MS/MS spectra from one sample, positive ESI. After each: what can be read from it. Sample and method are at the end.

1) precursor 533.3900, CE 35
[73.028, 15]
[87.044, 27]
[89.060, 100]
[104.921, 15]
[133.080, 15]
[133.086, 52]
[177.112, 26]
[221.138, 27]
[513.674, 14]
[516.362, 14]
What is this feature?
Precursor loses NH3 to 516.362. Small ions: 89.060 C4H9O2+, 87.044 C4H7O2+, 73.028 C3H5O2+. Ranked ion formulas (unconfirmed): C26H53N4O7+ (score 0.49, explains 57%). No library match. tR 310 s.

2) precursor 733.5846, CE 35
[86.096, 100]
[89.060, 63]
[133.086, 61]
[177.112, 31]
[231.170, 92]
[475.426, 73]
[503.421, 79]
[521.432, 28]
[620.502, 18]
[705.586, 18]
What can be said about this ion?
Small ions: 89.060 C4H9O2+, 86.096 C5H12N+. No confident formula. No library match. The spectrum may be mixed. tR 315 s.

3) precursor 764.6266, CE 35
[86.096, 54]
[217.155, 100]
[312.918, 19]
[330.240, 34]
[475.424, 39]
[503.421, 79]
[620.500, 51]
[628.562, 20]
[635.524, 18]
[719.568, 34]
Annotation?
Precursor loses C2H7N to 719.568. Small ions: 86.096 C5H12N+. No confident formula. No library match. tR 308 s.

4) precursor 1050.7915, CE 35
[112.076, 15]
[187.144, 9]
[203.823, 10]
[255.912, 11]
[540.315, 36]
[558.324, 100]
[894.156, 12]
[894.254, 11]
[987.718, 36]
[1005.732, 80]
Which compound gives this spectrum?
Precursor loses C2H7N to 1005.732. Small ions: 112.076 C6H10NO+. No confident formula. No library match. tR 311 s.

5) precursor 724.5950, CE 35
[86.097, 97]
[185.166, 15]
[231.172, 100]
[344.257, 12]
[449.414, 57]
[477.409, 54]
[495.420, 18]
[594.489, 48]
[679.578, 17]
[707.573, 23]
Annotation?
Likely formula C40H74N4O6 ([M+NH4]+, ion C40H78N5O6+). (p = 0.79). tR 313 s.
Ranked candidates for C40H74N4O6 [M+NH4]+: CC(C)CCCCCCCCCCCC1CC(=O)NC(CC(C)C)C(=O)NC(CC(C)C)C(=O)NC(CC(C)C)C(=O)NC(C(C)C)C(=O)O1 (in silico), p=0.07; CCCCCCCCCCCCCCC1CC(=O)NC(CC(C)C)C(=O)NC(CC(C)C)C(=O)NC(CC(C)C)C(=O)NC(C(C)C)C(=O)O1 (in silico), p=0.03; none of these, p=0.90
Peak formulas, by exact mass: 86.097 = C5H12N+; 231.172 = C14H21N3+•; 344.257 = C22H34NO2+

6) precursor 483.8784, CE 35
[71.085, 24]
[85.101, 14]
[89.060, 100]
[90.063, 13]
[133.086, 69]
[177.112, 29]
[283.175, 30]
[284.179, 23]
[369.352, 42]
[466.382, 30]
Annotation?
Small ions: 89.060 C4H9O2+, 85.101 C6H13+, 71.085 C5H11+. No confident formula. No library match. The spectrum may be mixed. tR 316 s.

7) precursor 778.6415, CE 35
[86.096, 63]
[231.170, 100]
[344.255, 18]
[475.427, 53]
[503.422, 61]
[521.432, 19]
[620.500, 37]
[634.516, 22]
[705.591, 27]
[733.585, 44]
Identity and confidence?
Small ions: 86.096 C5H12N+. No confident formula. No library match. tR 316 s.

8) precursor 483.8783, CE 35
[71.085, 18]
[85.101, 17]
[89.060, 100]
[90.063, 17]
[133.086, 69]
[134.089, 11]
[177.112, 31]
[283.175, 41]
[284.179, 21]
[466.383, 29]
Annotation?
Small ions: 89.060 C4H9O2+, 85.101 C6H13+, 71.085 C5H11+. No confident formula. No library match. The spectrum may be mixed. tR 309 s.

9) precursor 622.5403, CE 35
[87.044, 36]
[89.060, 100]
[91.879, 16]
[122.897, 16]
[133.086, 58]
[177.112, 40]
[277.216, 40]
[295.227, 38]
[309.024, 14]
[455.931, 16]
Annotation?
Small ions: 89.060 C4H9O2+, 87.044 C4H7O2+. No confident formula. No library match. The spectrum may be mixed. tR 309 s.

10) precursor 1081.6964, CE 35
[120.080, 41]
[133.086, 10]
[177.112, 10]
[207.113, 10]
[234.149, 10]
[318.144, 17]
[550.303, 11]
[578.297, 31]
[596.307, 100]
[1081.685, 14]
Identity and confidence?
Small ions: 120.080 C8H10N+. No confident formula. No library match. tR 308 s.

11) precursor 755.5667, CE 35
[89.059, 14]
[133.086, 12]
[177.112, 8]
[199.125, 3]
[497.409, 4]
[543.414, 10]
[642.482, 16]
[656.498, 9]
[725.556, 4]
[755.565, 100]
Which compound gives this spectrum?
Small ions: 89.059 C4H9O2+. No confident formula. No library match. The spectrum may be mixed. tR 314 s.

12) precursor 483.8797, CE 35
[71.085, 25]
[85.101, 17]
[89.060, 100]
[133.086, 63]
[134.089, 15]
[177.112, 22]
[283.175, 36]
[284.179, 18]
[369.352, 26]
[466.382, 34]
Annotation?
Small ions: 89.060 C4H9O2+, 85.101 C6H13+, 71.085 C5H11+. No confident formula. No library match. The spectrum may be mixed. tR 312 s.

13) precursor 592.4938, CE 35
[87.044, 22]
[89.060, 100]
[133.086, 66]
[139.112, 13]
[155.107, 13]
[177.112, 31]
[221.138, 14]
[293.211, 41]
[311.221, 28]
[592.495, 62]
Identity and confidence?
Best ion formula, uncertain: C36H66NO5+. A better scan would help confirm this. (p = 0.80) The spectrum may be mixed. tR 313 s.
Peak formulas, by exact mass: 87.044 = C4H7O2+; 139.112 = C9H15O+; 155.107 = C9H15O2+; 293.211 = C18H29O3+; 311.221 = C18H31O4+; 592.495 = C36H66NO5+ precursor

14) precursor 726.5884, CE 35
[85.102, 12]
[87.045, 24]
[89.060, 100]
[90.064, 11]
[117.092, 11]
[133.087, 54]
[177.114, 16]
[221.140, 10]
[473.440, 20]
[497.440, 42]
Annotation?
Small ions: 89.060 C4H9O2+, 87.045 C4H7O2+, 85.102 C6H13+. No confident formula. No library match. The spectrum may be mixed. tR 315 s.

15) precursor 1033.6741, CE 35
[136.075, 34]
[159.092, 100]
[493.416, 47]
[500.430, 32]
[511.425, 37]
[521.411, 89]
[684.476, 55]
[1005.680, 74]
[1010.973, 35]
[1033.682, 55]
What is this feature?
Precursor loses CO to 1005.680. Small ions: 159.092 C10H11N2+, 136.075 C8H10NO+. No confident formula. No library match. tR 315 s.

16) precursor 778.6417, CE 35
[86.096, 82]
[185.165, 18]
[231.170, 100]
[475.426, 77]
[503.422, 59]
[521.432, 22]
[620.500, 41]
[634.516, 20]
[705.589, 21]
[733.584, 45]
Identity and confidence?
Precursor loses C2H7N to 733.584. Small ions: 86.096 C5H12N+. No confident formula. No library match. tR 313 s.

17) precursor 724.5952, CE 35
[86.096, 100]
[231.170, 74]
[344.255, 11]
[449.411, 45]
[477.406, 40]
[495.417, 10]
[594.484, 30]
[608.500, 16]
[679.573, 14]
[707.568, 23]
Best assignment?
Likely formula C40H74N4O6 ([M+NH4]+, ion C40H78N5O6+). (p = 0.80). tR 310 s.
Ranked candidates for C40H74N4O6 [M+NH4]+: CC(C)CCCCCCCCCCCC1CC(=O)NC(CC(C)C)C(=O)NC(CC(C)C)C(=O)NC(CC(C)C)C(=O)NC(C(C)C)C(=O)O1 (in silico), p=0.07; CCCCCCCCCCCCCCC1CC(=O)NC(CC(C)C)C(=O)NC(CC(C)C)C(=O)NC(CC(C)C)C(=O)NC(C(C)C)C(=O)O1 (in silico), p=0.03; none of these, p=0.90
Peak formulas, by exact mass: 86.096 = C5H12N+; 231.170 = C11H23N2O3+; 344.255 = C17H34N3O4+; 449.411 = C28H53N2O2+; 477.406 = C29H53N2O3+; 495.417 = C29H55N2O4+; 594.484 = C34H64N3O5+; 608.500 = C35H66N3O5+; 679.573 = C39H75N4O5+ (loss of CH3NO); 707.568 = C40H75N4O6+ (loss of NH3)

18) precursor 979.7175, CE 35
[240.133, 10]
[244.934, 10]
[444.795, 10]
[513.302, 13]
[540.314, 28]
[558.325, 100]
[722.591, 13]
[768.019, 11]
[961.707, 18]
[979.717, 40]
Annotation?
Precursor loses H2O to 961.707. No confident formula. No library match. tR 313 s.

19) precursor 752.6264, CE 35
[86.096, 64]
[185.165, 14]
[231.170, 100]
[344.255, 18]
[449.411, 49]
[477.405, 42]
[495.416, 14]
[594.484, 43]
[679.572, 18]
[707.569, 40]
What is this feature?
Precursor loses C2H7N to 707.569. Small ions: 86.096 C5H12N+. No confident formula. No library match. tR 313 s.

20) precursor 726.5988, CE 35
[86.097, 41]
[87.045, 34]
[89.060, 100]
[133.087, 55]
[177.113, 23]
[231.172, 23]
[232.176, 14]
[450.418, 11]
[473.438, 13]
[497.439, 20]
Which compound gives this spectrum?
Small ions: 89.060 C4H9O2+, 87.045 C4H7O2+, 86.097 C5H12N+. No confident formula. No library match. The spectrum may be mixed. tR 311 s.

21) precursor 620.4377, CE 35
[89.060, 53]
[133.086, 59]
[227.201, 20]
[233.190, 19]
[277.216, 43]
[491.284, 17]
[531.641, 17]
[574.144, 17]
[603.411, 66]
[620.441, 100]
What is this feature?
Precursor loses NH3 to 603.411. Small ions: 89.060 C4H9O2+. No confident formula. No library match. tR 308 s.

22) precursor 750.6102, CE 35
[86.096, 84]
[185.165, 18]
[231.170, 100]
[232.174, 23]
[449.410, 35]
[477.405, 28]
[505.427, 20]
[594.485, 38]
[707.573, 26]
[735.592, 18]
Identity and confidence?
Small ions: 86.096 C5H12N+. No confident formula. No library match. tR 316 s.

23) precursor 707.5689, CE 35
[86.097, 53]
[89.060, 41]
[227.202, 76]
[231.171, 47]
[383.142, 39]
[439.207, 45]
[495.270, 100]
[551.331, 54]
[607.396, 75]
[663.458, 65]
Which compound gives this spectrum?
Best ion formula, uncertain: C40H75N4O6+. Another ion of the same compound would help confirm this. tR 315 s.

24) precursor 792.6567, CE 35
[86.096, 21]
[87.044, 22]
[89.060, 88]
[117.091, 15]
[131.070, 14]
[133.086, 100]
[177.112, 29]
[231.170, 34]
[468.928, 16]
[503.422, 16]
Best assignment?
Small ions: 131.070 C6H11O3+, 117.091 C6H13O2+, 89.060 C4H9O2+, 87.044 C4H7O2+, 86.096 C5H12N+. No confident formula. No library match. The spectrum may be mixed. tR 311 s.

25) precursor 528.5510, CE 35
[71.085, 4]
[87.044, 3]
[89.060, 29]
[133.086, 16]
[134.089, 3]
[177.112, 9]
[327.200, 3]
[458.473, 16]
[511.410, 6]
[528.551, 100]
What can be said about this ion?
Small ions: 89.060 C4H9O2+, 87.044 C4H7O2+, 71.085 C5H11+. No confident formula. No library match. The spectrum may be mixed. tR 312 s.

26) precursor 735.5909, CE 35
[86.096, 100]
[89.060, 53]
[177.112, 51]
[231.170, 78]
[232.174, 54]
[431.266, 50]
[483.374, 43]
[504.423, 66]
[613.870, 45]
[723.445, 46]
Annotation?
Small ions: 89.060 C4H9O2+, 86.096 C5H12N+. No confident formula. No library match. The spectrum may be mixed. tR 314 s.

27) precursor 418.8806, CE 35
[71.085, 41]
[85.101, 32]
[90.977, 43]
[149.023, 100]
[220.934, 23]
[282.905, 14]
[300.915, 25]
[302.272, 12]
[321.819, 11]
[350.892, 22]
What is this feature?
Small ions: 85.101 C6H13+, 71.085 C5H11+. No confident formula. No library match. The spectrum may be mixed. tR 309 s.

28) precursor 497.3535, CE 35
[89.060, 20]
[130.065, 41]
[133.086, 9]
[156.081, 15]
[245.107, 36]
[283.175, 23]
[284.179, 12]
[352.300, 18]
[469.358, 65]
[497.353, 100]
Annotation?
Precursor loses CO to 469.358. Small ions: 156.081 C11H10N+, 130.065 C9H8N+, 89.060 C4H9O2+. No confident formula. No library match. The spectrum may be mixed. tR 309 s.

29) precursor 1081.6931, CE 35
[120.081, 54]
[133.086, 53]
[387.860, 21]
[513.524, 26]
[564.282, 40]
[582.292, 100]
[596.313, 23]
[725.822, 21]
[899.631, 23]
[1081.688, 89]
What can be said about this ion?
Small ions: 120.081 C8H10N+. No confident formula. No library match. The spectrum may be mixed. tR 316 s.

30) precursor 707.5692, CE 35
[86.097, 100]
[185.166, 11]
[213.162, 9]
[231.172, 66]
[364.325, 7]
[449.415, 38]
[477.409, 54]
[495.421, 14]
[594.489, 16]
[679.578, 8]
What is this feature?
Best ion formula, uncertain: C40H75N4O6+. Another ion of the same compound would help confirm this. (p = 0.76). tR 311 s.
Peak formulas, by exact mass: 86.097 = C5H12N+; 231.172 = C14H21N3+•; 594.489 = C39H64NO3+

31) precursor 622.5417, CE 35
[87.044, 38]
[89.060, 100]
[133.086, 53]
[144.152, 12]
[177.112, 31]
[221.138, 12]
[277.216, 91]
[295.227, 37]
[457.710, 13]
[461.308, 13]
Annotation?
Small ions: 89.060 C4H9O2+, 87.044 C4H7O2+. No confident formula. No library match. The spectrum may be mixed. tR 314 s.

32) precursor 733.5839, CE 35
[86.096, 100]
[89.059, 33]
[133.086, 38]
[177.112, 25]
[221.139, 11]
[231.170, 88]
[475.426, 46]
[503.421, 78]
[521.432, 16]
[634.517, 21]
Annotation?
Small ions: 89.059 C4H9O2+, 86.096 C5H12N+. No confident formula. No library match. tR 308 s.

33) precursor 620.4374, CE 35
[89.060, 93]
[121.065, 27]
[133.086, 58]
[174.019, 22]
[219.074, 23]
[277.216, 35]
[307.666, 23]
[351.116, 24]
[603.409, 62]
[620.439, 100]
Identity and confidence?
The ion is C32H62NO10+. A better scan would help confirm this. (p = 0.95). tR 312 s.
Peak formulas, by exact mass: 89.060 = C4H9O2+; 121.065 = C8H9O+; 277.216 = C18H29O2+; 603.409 = C32H59O10+ (loss of NH3); 620.439 = C32H62NO10+ precursor

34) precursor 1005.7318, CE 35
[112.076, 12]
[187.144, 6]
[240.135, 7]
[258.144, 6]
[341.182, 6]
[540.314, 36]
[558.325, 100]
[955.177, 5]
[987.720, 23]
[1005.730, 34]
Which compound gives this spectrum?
Precursor loses H2O to 987.720. Small ions: 112.076 C6H10NO+. No confident formula. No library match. tR 312 s.

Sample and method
Sample origin: Homo sapiens
Acquired on: Obitrap ID-X Tribrid
Method: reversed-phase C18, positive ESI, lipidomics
Time: 834 days post-mortem
Clinical group: deceased body donor
Material: tibial bone
Decomposition stage: Skeletonised
Study: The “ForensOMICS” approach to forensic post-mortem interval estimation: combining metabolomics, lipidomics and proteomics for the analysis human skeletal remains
